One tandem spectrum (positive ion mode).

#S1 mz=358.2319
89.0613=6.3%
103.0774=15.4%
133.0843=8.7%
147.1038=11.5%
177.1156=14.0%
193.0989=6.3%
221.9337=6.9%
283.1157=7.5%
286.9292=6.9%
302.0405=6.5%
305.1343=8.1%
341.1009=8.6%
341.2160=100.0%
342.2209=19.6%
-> Low-mass fragments fit 103.0774 C5H11O2+, 89.0613 C4H9O2+. Elutes at 2.7 min.

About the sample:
Organism or sample type: Homo sapiens
Acquired on: maXis
Clinical group: healthy
Material: facial skin swab
Extract: ethanol-water 1:1
Method: C18 reverse phase, ESI positive, maXis
Project: Shiseido skin samples
